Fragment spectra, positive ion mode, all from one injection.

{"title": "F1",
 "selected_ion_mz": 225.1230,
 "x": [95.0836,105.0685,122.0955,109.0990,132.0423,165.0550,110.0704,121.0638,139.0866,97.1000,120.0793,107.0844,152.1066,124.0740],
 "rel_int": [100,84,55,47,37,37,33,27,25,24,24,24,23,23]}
Tentative formulas, best first: C11H17N2O3+ (score 0.44, explains 91%). By mass alone: 97.1000 C7H13+. Eluted at 285 s.

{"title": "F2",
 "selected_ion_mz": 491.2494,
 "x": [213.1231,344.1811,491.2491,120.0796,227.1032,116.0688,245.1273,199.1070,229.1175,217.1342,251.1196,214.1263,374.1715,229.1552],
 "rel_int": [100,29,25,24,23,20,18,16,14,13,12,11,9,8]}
Likely formula C24H34N4O7 ([M+H]+, ion C24H35N4O7+). Class: Polypeptides. This scan alone may not settle the call. Confidence 0.91. Eluted at 287 s.
Peaks:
- m/z 116.0688 C5H10NO2+
- m/z 120.0796 C8H10N+
- m/z 199.1070 C9H15N2O3+
- m/z 227.1032 C15H15O2+
- m/z 229.1552 C16H21O+
- m/z 251.1196 C9H19N2O6+
- m/z 491.2491 C24H35N4O7+ precursor
Structure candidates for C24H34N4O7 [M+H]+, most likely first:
- CC(C)C(NC(=O)C(CCC(=O)O)NC(=O)C1CCCN1C(=O)C(N)Cc1ccccc1)C(=O)O (in silico), p=0.21
- not listed, p=0.79

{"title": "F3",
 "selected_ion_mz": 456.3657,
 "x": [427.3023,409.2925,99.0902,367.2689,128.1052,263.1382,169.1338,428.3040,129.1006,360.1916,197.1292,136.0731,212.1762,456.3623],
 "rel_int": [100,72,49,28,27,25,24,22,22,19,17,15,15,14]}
By mass alone: 169.1338 C9H17N2O+, 99.0902 C5H11N2+. Eluted at 292 s.

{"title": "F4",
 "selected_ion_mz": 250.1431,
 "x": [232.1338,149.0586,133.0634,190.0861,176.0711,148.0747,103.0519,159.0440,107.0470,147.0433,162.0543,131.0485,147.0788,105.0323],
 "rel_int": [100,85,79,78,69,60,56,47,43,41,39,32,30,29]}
Ion formula C14H20NO3+; adduct and structure open. Confidence 0.99. Eluted at 296 s.
Peaks:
- m/z 103.0519 C8H7+
- m/z 105.0323 C7H5O+
- m/z 107.0470 C7H7O+
- m/z 131.0485 C9H7O+
- m/z 133.0634 C9H9O+
- m/z 147.0433 C9H7O2+
- m/z 147.0788 C10H11O+
- m/z 148.0747 C9H10NO+
- m/z 149.0586 C9H9O2+
- m/z 162.0543 C9H8NO2+ (C5H12O lost)
- m/z 190.0861 C11H12NO2+ (C3H8O lost)

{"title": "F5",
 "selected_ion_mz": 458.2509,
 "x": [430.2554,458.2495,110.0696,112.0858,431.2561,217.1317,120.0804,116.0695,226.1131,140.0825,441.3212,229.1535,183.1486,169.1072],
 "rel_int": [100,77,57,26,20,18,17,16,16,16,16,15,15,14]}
Tentative composition C22H32N7O4+. This scan alone may not settle the call. Confidence 0.69. Eluted at 303 s.
Peaks:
- m/z 110.0696 C5H8N3+
- m/z 112.0858 C5H10N3+
- m/z 116.0695 C5H10NO2+
- m/z 120.0804 C8H10N+
- m/z 169.1072 C7H13N4O+
- m/z 183.1486 C10H19N2O+
- m/z 217.1317 C13H17N2O+
- m/z 229.1535 C11H21N2O3+
- m/z 430.2554 C21H32N7O3+ (CO lost)
- m/z 458.2495 C22H32N7O4+ precursor

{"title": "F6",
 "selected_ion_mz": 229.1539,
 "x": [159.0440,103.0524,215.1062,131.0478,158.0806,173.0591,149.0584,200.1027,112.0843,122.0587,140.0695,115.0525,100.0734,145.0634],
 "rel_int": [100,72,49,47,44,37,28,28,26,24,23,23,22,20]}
Tentative composition C11H21N2O3+. Possibly formed in the source. Some main peaks are unassigned, so the spectrum may be mixed. Eluted at 304 s.

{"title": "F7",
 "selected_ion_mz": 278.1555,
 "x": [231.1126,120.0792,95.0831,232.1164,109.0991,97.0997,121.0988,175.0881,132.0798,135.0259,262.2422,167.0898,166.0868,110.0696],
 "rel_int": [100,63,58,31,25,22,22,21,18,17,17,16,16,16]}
Tentative formulas, best first: C19H20NO+ (score 0.17, explains 53%). By mass alone: 97.0997 C7H13+. Eluted at 305 s.

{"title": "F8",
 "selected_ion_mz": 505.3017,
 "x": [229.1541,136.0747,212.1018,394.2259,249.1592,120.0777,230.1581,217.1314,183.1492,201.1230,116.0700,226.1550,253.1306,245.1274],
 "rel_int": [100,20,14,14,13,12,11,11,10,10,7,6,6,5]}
Tentative composition C26H41N4O6+. Confidence 0.56. Eluted at 306 s.
Peaks:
- m/z 116.0700 C5H10NO2+
- m/z 136.0747 C8H10NO+
- m/z 183.1492 C10H19N2O+
- m/z 201.1230 C9H17N2O3+
- m/z 212.1018 C9H14N3O3+
- m/z 217.1314 C13H17N2O+
- m/z 253.1306 C16H17N2O+
- m/z 394.2259 C20H32N3O5+

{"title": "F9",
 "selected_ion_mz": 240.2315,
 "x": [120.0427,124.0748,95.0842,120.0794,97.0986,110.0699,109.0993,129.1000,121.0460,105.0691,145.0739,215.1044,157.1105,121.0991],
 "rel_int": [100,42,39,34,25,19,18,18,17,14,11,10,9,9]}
Tentative composition C15H30NO+. This scan alone may not settle the call. Eluted at 310 s.

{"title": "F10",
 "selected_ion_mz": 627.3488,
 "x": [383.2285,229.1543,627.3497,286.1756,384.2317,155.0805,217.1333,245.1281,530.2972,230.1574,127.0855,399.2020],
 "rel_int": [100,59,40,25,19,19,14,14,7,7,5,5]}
Likely Isoleucine, L-prolyl-phenylalanyl-prolylglycyl-prolyl-, CCC(C)C(NC(=O)C1CCCN1C(=O)CNC(=O)C1CCCN1C(=O)C(Cc1ccccc1)NC(=O)C1CCCN1)C(=O)O or a close isomer (C32H46N6O7, [M+H]+). Class: Polypeptides. Confidence 0.71. Eluted at 316 s.
Peaks:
- m/z 127.0855 C6H11N2O+
- m/z 155.0805 C7H11N2O2+
- m/z 217.1333 C13H17N2O+
- m/z 399.2020 C21H27N4O4+
- m/z 530.2972 C27H40N5O6+ (C5H7NO lost)
- m/z 627.3497 C32H47N6O7+ precursor
Structure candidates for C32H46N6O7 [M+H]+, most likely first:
- Isoleucine, L-prolyl-phenylalanyl-prolylglycyl-prolyl-, CCC(C)C(NC(=O)C1CCCN1C(=O)CNC(=O)C1CCCN1C(=O)C(Cc1ccccc1)NC(=O)C1CCCN1)C(=O)O, p=0.71
- CC(C)CC(NC(=O)C1CCCN1C(=O)CNC(=O)C1CCCN1C(=O)C(Cc1ccccc1)NC(=O)C1CCCN1)C(=O)O (in silico), p=0.03
- not listed, p=0.26

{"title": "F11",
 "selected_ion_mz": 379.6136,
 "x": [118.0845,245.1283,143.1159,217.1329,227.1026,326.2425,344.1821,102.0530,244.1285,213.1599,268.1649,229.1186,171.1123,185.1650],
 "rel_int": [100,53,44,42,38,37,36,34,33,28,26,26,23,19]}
By mass alone: 118.0845 C5H12NO2+, 102.0530 C4H8NO2+. Eluted at 319 s.

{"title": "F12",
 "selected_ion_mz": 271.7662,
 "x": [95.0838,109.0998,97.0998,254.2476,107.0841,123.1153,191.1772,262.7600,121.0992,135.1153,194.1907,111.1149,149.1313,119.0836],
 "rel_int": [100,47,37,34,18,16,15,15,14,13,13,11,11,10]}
Unassigned. Eluted at 329 s.

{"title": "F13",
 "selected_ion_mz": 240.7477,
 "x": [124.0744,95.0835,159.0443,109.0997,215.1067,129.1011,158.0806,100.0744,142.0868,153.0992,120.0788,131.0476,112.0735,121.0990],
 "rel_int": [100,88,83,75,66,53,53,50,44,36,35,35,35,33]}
Not annotated. Eluted at 330 s.

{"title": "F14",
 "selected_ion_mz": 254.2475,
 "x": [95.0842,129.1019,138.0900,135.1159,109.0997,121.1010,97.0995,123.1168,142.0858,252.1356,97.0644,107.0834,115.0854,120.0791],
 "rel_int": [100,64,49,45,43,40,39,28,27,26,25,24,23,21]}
Tentative composition C16H32NO+. Eluted at 331 s.

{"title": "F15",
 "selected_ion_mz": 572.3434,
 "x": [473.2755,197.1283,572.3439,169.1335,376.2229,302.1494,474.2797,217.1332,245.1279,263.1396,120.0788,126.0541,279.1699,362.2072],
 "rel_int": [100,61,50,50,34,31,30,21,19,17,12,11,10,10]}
Tentatively CC(C)CC(NC(=O)C(Cc1ccccc1)NC(=O)C1CCCN1C(=O)C1CCCN1C(=O)C(N)C(C)C)C(=O)O or a related isomer (C30H45N5O6, [M+H]+). Class: Polypeptides. Confidence 0.57. Eluted at 345 s.
Peaks:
- m/z 120.0788 C8H10N+
- m/z 126.0541 C6H8NO2+
- m/z 169.1335 C9H17N2O+
- m/z 217.1332 C13H17N2O+
- m/z 263.1396 C19H19O+
- m/z 473.2755 C25H37N4O5+ (C5H9NO lost)
- m/z 572.3439 C30H46N5O6+ precursor
Structure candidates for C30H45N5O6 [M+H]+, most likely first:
- CC(C)CC(NC(=O)C(Cc1ccccc1)NC(=O)C1CCCN1C(=O)C1CCCN1C(=O)C(N)C(C)C)C(=O)O, p=0.57
- not listed, p=0.43

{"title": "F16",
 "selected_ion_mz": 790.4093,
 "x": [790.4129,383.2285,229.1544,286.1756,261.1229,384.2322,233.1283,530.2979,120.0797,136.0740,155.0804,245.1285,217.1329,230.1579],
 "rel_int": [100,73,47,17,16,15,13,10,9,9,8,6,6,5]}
Likely CCC(C)C(NC(=O)C1CCCN1C(=O)CNC(=O)C1CCCN1C(=O)C(Cc1ccccc1)NC(=O)C1CCCN1C(=O)C(N)Cc1ccc(O)cc1)C(=O)O or a close isomer (C41H55N7O9, [M+H]+). Confidence 0.72. Eluted at 346 s.
Peaks:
- m/z 120.0797 C8H10N+
- m/z 136.0740 C8H10NO+
- m/z 155.0804 C7H11N2O2+
- m/z 217.1329 C13H17N2O+
- m/z 790.4129 C41H56N7O9+ precursor
Structure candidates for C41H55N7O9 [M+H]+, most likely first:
- CCC(C)C(NC(=O)C1CCCN1C(=O)CNC(=O)C1CCCN1C(=O)C(Cc1ccccc1)NC(=O)C1CCCN1C(=O)C(N)Cc1ccc(O)cc1)C(=O)O, p=0.72
- not listed, p=0.28

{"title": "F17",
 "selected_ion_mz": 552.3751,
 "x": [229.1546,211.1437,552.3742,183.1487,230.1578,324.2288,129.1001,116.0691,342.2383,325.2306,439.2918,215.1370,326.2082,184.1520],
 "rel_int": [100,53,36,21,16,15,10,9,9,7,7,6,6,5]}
Likely formula C28H49N5O6 ([M+H]+, ion C28H50N5O6+). Class: Carboxylic acids and derivatives. Confidence 0.86. Eluted at 362 s.
Peaks:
- m/z 116.0691 C5H10NO2+
- m/z 129.1001 C6H13N2O+
- m/z 183.1487 C10H19N2O+
- m/z 215.1370 C10H19N2O3+
- m/z 324.2288 C17H30N3O3+
- m/z 552.3742 C28H50N5O6+ precursor
Structure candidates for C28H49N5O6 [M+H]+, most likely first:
- CCC(C)C(N)C(=O)N1CCCC1C(=O)NC(C(=O)N1CCCC1C(=O)NC(C(=O)O)C(C)CC)C(C)CC (in silico), p=0.15
- CC(C)CC(N)C(=O)N1CCCC1C(=O)NC(CC(C)C)C(=O)N1CCCC1C(=O)NC(CC(C)C)C(=O)O, p=0.05
- not listed, p=0.80

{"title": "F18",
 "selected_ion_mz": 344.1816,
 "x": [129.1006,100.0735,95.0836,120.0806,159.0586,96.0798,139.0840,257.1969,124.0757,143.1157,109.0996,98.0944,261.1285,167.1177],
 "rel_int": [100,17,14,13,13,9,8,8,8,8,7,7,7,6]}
Tentative formulas, best first: C16H30N3OS2+ (score 0.09, explains 88%). By mass alone: 98.0944 C6H12N+. Eluted at 363 s.

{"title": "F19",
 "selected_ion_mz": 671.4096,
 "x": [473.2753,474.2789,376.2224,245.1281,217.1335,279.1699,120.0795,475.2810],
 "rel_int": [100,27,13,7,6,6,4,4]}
Tentatively CC(C)CC(NC(=O)C(Cc1ccccc1)NC(=O)C1CCCN1C(=O)C1CCCN1C(=O)C(NC(=O)C(N)C(C)C)C(C)C)C(=O)O or a related isomer (C35H54N6O7, [M+H]+). Class: Polypeptides. Confidence 0.58. Eluted at 365 s.
Peaks:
- m/z 120.0795 C8H10N+
- m/z 217.1335 C13H17N2O+
- m/z 473.2753 C25H37N4O5+
Structure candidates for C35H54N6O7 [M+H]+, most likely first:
- CC(C)CC(NC(=O)C(Cc1ccccc1)NC(=O)C1CCCN1C(=O)C1CCCN1C(=O)C(NC(=O)C(N)C(C)C)C(C)C)C(=O)O, p=0.58
- CCC(C)C(NC(=O)C(Cc1ccccc1)NC(=O)C1CCCN1C(=O)C1CCCN1C(=O)C(NC(=O)C(N)C(C)C)C(C)C)C(=O)O (in silico), p=0.05
- not listed, p=0.37

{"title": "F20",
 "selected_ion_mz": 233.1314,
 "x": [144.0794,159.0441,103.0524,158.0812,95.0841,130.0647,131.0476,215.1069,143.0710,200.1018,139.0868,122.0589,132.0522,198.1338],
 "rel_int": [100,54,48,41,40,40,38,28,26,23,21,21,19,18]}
By mass alone: 139.0868 C7H11N2O+. Eluted at 366 s.

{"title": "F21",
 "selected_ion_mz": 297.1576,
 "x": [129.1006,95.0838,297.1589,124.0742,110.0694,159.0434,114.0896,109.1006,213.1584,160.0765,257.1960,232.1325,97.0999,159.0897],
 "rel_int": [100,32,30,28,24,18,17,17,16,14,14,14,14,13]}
By mass alone: 109.1006 C8H13+, 97.0999 C7H13+. Eluted at 371 s.

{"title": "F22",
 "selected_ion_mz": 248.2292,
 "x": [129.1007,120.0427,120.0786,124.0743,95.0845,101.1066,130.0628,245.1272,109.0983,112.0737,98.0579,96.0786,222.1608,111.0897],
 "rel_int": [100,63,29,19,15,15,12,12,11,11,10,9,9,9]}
No annotation. Eluted at 373 s.

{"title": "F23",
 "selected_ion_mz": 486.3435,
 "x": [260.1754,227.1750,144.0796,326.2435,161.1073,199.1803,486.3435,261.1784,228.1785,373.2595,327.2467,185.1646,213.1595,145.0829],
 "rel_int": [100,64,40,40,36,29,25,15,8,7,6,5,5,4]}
Tentative composition C27H44N5O3+. Confidence 0.51. Eluted at 390 s.
Peaks:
- m/z 144.0796 C10H10N+
- m/z 161.1073 C10H13N2+
- m/z 185.1646 C10H21N2O+
- m/z 199.1803 C11H23N2O+
- m/z 260.1754 C15H22N3O+
- m/z 486.3435 C27H44N5O3+ precursor

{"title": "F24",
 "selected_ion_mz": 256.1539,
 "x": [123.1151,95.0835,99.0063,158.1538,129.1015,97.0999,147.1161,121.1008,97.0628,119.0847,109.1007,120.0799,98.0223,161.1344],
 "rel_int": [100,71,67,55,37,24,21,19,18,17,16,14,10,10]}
Likely formula C13H21NO4 ([M+H]+, ion C13H22NO4+). Confidence 0.83. Eluted at 391 s.
Peaks:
- m/z 95.0835 C7H11+
- m/z 97.0628 C6H9O+
- m/z 97.0999 C7H13+
- m/z 98.0223 C4H4NO2+
- m/z 99.0063 C4H3O3+
- m/z 109.1007 C8H13+
- m/z 119.0847 C9H11+
- m/z 120.0799 C8H10N+
- m/z 121.1008 C9H13+
- m/z 123.1151 C9H15+
- m/z 147.1161 C11H15+
- m/z 158.1538 C9H20NO+ (C4H2O3 lost)

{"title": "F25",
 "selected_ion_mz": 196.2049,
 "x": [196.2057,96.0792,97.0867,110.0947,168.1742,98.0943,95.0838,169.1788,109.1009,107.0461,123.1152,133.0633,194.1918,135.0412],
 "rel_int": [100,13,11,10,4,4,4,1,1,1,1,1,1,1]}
Tentative composition C13H26N+. Confidence 0.66. Eluted at 395 s.
Peaks:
- m/z 95.0838 C7H11+
- m/z 96.0792 C6H10N+
- m/z 98.0943 C6H12N+ (C7H14 lost)
- m/z 109.1009 C8H13+ (C5H13N lost)
- m/z 110.0947 C7H12N+ (C6H14 lost)
- m/z 123.1152 C9H15+ (C4H11N lost)
- m/z 168.1742 C11H22N+ (C2H4 lost)
- m/z 196.2057 C13H26N+ precursor
Structure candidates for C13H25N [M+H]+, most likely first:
- CCCCCCCCC1=NCCCC1 (in silico), p=0.11
- 5-nonyl-3,4-dihydro-2H-pyrrole, CCCCCCCCCC1=NCCC1, p=0.09
- not listed, p=0.80

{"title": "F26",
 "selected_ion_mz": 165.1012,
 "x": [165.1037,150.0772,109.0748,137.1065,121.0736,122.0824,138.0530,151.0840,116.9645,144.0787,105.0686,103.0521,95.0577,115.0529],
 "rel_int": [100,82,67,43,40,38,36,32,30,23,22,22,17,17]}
Tentative formulas, best first: C9H13N2O+ (score 0.36, explains 67%). Mass differences fit CO to 137.1065. By mass alone: 137.1065 C8H13N2+. Eluted at 395 s.

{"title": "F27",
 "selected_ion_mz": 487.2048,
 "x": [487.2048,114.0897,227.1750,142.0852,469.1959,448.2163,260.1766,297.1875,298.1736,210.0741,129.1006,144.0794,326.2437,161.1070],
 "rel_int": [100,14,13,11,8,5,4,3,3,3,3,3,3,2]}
Tentative formulas, best first: C26H35N2O3S2+ (score 0.14, explains 94%). Mass differences fit H2O to 469.1959. Eluted at 396 s.

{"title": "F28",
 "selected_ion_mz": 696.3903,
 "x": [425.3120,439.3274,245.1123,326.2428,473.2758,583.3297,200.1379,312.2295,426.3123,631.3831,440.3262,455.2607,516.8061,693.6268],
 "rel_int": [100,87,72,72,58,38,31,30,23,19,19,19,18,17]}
Tentative formulas, best first: C36H58NO12+ (score 0.13, explains 86%). Eluted at 402 s.

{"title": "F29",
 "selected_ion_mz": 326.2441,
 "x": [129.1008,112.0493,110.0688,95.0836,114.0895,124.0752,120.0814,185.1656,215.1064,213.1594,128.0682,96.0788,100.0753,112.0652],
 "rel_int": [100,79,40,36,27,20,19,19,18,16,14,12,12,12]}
Tentative formulas, best first: C17H32N3O3+ (score 0.09, explains 76%). Eluted at 409 s.

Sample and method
Source: Xenorhabdus
Acquired on: impact
Preparation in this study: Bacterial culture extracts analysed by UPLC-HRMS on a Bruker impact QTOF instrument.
Project: Xenorhabdus Photorhabdus GoetheUni
Tags: Xenorhabdus, Photorhabus
